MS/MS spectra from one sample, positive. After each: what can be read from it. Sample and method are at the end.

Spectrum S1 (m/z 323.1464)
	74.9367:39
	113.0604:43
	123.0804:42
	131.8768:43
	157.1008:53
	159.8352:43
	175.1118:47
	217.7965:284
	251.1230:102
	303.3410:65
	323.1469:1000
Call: Tentative composition C15H24NaO6+. This scan alone may not settle the call. tR 8.5 min.

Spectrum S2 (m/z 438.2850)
	57.0706:100 "C4H9+"
	61.1260:41
	64.8112:52
	74.0970:1000 "C4H12N+"
	85.7562:45
	88.7799:43
	221.3625:140
	392.6305:45
Call: Tentative composition C24H40NO6+. This scan alone may not settle the call. tR 8.6 min.

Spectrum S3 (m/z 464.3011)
	57.0705:105 "C4H9+"
	61.9887:39
	74.0970:1000
	105.8717:33
	105.9340:31
	228.7475:30
	371.7517:37
Call: Composition C26H42NO6+; not identified further. This scan alone may not settle the call. tR 8.6 min.

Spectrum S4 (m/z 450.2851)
	55.0698:37
	57.0707:120 "C4H9+"
	74.0970:1000 "C4H12N+"
	102.9582:36
	303.3271:76
	316.7094:38
Call: Tentative composition C25H40NO6+. This scan alone may not settle the call. tR 8.7 min.

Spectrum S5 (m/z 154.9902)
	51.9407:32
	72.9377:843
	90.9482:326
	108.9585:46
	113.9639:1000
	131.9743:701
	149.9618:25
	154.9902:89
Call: Likely inorganic or metal-containing ion. tR 8.6 min.

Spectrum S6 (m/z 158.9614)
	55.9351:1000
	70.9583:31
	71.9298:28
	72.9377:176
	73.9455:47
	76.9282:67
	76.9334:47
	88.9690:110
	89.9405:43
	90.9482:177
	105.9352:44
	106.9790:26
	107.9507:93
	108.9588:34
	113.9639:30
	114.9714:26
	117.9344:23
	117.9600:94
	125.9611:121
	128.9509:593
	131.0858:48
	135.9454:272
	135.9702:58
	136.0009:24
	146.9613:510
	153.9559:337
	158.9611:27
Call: Likely inorganic or metal-containing ion. tR 8.7 min.

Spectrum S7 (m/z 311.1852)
	57.0706:174 "C4H9+"
	74.0968:22
	111.0443:67 "C6H7O2+"
	125.0597:24
	153.0547:116 "C8H9O3+"
	181.0500:50 "C9H9O4+"
	181.1222:31
	191.1072:72 "C12H15O2+"
	209.1172:1000 "C12H17O3+"
	237.1121:496 "C13H17O4+"
	255.1229:45 "C13H19O5+"
Call: C17H27O5+; most likely C17H26O5 as [M+H]+. No structure assigned. tR 8.6 min.

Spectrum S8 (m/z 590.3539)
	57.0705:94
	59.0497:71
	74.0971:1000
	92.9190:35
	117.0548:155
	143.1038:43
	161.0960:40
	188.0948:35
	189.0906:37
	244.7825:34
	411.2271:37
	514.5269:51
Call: Fragments with one fitting formula: 117.0548 C5H9O3+, 74.0971 C4H12N+, 59.0497 C3H7O+. No confident formula. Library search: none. tR 8.7 min.

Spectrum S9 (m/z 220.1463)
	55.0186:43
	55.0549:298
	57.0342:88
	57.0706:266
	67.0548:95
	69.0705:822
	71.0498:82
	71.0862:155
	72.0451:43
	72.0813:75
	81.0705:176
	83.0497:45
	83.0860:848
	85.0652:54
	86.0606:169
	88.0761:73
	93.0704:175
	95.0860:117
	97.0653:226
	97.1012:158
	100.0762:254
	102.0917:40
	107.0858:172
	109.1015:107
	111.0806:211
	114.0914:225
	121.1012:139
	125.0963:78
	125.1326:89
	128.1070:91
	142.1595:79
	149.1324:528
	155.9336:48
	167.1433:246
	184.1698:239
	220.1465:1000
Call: Neutral losses: HCl to 184.1698. Fragments with one fitting formula: 167.1433 C11H19O+, 149.1324 C11H17+, 142.1595 C9H20N+, 128.1070 C7H14NO+, 125.1326 C9H17+, 125.0963 C8H13O+, 121.1012 C9H13+, 114.0914 C6H12NO+, 111.0806 C7H11O+, 109.1015 C8H13+, 107.0858 C8H11+, 100.0762 C5H10NO+, 97.1012 C7H13+, 97.0653 C6H9O+, 95.0860 C7H11+, 93.0704 C7H9+, 88.0761 C4H10NO+, 86.0606 C4H8NO+, 85.0652 C5H9O+, 83.0860 C6H11+, 83.0497 C5H7O+, 81.0705 C6H9+, 72.0813 C4H10N+, 71.0862 C5H11+, 71.0498 C4H7O+, 69.0705 C5H9+, 67.0548 C5H7+. No confident formula. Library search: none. tR 8.8 min.

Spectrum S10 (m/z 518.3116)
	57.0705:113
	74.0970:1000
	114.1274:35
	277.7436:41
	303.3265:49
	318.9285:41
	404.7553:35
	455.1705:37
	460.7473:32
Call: Fragments with one fitting formula: 74.0970 C4H12N+. Ranked ion formulas (unconfirmed): C29H44NO7+ (score 0.12, explains 37%). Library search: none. tR 8.7 min.

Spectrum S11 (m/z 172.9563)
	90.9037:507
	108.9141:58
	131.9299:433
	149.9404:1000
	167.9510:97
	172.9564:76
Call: Likely inorganic or metal-containing ion. tR 8.8 min.

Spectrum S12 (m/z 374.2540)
	57.0705:146 "C4H9+"
	74.0970:1000 "C4H12N+"
	95.0862:27
	105.0707:33
	131.1127:24
	187.1326:23
	240.2227:28
	240.7585:26
	248.9739:29
	255.2311:303
	294.8623:27
Call: Tentative composition C19H36NO6+. tR 8.7 min.

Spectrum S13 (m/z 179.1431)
	55.0550:11 "C4H7+"
	57.0705:11 "C4H9+"
	59.0498:12 "C3H7O+"
	67.0548:15 "C5H7+"
	69.0341:13 "C4H5O+"
	69.0705:51 "C5H9+"
	81.0704:107 "C6H9+"
	83.0496:20 "C5H7O+"
	83.0860:23 "C6H11+"
	91.0546:13 "C7H7+"
	93.0702:17 "C7H9+"
	95.0860:122 "C7H11+"
	96.8963:10
	96.9379:15
	102.9485:12
	105.0704:32 "C8H9+"
	107.0857:11 "C8H11+"
	109.0651:233 "C7H9O+"
	109.1013:15 "C8H13+"
	114.9486:10
	119.0857:54 "C9H11+"
	121.1008:20 "C9H13+"
	123.0806:67 "C8H11O+"
	128.9509:13
	132.9588:12
	133.1011:19 "C10H13+"
	135.1170:21 "C10H15+"
	137.0961:20 "C9H13O+"
	137.9224:23
	140.9511:10
	155.9334:48
	155.9745:51
	161.0960:11
	161.1326:29 "C12H17+"
	164.0836:11
	179.1430:1000 "precursor"
Call: C12H19O+; most likely C12H18O as [M+H]+. No structure assigned. tR 8.8 min.

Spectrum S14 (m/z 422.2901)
	57.0706:101 "C4H9+"
	74.0971:1000 "C4H12N+"
	217.9478:163
	217.9744:78
	218.2360:41
	232.8492:35
	285.0689:39
	303.3324:74
	350.9946:34
Call: Tentative composition C24H40NO5+. This scan alone may not settle the call. tR 8.6 min.

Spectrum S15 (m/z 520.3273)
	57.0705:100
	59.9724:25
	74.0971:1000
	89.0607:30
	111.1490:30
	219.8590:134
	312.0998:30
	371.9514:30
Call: Fragments with one fitting formula: 74.0971 C4H12N+. Ranked ion formulas (unconfirmed): C29H46NO7+ (score 0.20, explains 39%). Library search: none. tR 8.7 min.

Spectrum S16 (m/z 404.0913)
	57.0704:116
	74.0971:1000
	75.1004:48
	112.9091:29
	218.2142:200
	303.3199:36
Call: Fragments with one fitting formula: 74.0971 C4H12N+, 57.0704 C4H9+. Ranked ion formulas (unconfirmed): C18H18N3O6S+ (score 0.45, explains 57%). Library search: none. tR 8.8 min.

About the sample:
Source given for the study: environmental samples
MS platform: Q Exactive
Study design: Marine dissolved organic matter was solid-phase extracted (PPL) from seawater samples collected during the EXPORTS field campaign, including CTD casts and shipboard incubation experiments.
Setting: shipboard incubation experiment
Method: LC-MS/MS positive mode, Q Exactive
Material: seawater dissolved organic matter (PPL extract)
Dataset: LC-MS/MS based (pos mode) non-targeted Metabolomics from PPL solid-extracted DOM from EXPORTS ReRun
